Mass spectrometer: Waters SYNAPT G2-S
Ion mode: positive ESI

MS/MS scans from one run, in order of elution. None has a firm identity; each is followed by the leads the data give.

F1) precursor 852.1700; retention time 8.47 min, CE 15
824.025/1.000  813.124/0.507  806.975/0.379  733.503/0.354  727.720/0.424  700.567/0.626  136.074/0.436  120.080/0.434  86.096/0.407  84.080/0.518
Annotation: No confident formula. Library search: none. The spectrum may be mixed.

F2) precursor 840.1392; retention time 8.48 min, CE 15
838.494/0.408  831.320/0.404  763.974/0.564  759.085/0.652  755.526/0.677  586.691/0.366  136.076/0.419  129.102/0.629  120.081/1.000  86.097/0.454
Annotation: No confident formula. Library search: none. The spectrum may be mixed.

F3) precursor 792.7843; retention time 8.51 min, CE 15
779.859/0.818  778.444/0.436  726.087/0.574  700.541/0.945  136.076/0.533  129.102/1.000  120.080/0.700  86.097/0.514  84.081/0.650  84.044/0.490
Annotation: No confident formula. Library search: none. The spectrum may be mixed.

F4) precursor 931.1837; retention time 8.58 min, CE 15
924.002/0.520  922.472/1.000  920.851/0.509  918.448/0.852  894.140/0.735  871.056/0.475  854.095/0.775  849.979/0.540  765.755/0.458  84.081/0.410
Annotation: No confident formula. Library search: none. The spectrum may be mixed.

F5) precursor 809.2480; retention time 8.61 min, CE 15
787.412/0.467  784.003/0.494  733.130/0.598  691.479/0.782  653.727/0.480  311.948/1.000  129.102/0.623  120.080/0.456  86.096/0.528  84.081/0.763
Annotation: No confident formula. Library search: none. The spectrum may be mixed.

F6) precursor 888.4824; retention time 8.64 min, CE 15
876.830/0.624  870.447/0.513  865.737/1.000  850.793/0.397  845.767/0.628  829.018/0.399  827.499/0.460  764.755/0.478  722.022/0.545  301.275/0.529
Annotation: No confident formula. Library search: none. The spectrum may be mixed.

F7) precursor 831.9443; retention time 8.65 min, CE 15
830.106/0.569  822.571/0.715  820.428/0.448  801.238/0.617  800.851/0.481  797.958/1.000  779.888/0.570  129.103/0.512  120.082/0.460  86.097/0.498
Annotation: Neutral losses: H2S to 797.958. No confident formula. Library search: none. The spectrum may be mixed.

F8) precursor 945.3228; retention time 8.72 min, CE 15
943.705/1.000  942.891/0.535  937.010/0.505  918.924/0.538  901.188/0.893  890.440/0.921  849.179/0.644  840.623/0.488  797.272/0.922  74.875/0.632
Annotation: No confident formula. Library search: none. The spectrum may be mixed.

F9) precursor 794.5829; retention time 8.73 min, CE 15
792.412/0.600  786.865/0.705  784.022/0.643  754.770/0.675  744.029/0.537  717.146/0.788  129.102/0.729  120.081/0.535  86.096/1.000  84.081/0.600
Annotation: No confident formula. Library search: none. The spectrum may be mixed.

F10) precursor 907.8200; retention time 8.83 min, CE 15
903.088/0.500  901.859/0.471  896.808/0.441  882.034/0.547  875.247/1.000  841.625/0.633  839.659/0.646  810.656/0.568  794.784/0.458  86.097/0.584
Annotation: No confident formula. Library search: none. The spectrum may be mixed.

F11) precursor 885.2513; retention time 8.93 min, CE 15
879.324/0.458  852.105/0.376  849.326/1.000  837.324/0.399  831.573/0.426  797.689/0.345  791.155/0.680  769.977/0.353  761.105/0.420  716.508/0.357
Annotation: No confident formula. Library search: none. The spectrum may be mixed.

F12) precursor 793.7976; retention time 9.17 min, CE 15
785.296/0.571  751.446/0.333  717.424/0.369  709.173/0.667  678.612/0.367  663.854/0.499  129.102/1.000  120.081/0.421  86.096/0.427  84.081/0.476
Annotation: No confident formula. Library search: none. The spectrum may be mixed.

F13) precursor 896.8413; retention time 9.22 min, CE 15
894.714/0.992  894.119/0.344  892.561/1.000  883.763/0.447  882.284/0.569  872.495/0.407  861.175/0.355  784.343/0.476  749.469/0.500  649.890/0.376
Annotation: No confident formula. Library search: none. The spectrum may be mixed.

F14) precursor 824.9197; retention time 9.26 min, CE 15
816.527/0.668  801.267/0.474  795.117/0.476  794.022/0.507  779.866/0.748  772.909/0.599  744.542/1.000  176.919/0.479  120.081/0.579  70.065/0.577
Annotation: Neutral losses: C2H7N to 779.866. No confident formula. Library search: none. The spectrum may be mixed.

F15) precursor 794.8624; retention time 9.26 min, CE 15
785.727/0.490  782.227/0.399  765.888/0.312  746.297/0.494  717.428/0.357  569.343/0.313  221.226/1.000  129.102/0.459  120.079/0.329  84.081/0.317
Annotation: No confident formula. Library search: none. The spectrum may be mixed.

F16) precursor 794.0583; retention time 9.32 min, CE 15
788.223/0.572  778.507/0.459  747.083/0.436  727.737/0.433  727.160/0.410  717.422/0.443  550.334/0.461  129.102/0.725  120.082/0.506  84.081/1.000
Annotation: No confident formula. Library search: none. The spectrum may be mixed.

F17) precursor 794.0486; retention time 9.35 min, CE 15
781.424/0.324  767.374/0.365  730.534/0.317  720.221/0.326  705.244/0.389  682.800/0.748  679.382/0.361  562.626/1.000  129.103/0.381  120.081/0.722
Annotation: No confident formula. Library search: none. The spectrum may be mixed.

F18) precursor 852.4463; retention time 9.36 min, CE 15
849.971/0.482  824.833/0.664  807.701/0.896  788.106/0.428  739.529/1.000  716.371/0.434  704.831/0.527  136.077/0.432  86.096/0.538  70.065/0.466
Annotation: No confident formula. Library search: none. The spectrum may be mixed.

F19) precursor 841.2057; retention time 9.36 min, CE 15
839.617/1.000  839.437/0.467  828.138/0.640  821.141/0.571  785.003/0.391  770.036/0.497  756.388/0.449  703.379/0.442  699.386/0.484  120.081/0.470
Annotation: No confident formula. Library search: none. The spectrum may be mixed.

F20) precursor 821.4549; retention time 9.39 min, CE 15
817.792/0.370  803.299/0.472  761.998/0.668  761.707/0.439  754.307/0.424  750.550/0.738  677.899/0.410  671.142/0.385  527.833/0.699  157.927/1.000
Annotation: No confident formula. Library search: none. The spectrum may be mixed.

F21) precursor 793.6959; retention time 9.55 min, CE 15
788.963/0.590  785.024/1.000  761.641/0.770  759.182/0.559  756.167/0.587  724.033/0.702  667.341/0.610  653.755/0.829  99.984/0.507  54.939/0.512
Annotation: No confident formula. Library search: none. The spectrum may be mixed.

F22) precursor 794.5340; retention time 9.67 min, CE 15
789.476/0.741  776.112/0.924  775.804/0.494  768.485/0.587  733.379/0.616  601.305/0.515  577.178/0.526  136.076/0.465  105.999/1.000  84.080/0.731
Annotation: No confident formula. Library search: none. The spectrum may be mixed.

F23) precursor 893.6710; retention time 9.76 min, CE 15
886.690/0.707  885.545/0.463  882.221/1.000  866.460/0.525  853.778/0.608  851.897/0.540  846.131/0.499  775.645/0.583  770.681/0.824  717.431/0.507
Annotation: No confident formula. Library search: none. The spectrum may be mixed.

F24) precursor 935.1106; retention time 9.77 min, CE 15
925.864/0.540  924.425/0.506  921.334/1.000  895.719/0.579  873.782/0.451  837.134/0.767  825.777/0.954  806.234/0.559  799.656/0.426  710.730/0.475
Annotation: Neutral losses: H3PO4 to 837.134. No confident formula. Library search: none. The spectrum may be mixed.

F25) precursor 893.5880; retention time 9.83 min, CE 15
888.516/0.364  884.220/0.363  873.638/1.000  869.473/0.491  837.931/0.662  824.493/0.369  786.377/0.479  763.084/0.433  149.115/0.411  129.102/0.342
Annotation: No confident formula. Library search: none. The spectrum may be mixed.

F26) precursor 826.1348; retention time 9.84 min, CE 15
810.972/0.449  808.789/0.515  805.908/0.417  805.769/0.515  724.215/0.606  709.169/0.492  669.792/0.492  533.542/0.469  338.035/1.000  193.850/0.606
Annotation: No confident formula. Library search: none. The spectrum may be mixed.

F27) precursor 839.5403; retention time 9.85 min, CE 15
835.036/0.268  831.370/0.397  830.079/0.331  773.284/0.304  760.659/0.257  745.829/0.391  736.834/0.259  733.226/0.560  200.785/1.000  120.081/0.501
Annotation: No confident formula. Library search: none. The spectrum may be mixed.

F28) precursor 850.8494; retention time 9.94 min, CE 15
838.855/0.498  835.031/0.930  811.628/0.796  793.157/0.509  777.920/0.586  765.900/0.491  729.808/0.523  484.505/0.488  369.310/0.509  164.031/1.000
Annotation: No confident formula. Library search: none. The spectrum may be mixed.

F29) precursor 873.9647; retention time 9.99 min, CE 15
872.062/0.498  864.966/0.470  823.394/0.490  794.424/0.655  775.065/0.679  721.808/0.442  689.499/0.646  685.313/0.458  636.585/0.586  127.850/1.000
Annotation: No confident formula. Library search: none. The spectrum may be mixed.

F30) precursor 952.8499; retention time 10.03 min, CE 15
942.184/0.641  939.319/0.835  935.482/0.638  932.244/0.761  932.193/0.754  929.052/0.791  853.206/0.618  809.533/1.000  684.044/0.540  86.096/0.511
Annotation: No confident formula. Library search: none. The spectrum may be mixed.

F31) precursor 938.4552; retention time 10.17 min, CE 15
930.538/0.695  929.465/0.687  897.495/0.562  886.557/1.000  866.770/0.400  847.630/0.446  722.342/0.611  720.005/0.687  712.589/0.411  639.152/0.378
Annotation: No confident formula. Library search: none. The spectrum may be mixed.

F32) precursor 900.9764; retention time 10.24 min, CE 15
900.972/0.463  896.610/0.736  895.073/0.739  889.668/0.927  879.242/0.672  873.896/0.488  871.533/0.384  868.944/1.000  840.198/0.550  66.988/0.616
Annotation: Neutral losses: CH4O to 868.944. No confident formula. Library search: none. The spectrum may be mixed.

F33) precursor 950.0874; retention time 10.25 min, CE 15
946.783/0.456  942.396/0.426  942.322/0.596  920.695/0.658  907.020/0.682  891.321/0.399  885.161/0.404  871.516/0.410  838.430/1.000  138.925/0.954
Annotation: No confident formula. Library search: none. The spectrum may be mixed.

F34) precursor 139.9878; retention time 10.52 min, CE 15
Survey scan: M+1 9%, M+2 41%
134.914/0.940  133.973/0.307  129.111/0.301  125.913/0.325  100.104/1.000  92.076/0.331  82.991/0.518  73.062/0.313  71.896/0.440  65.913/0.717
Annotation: No confident formula. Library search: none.
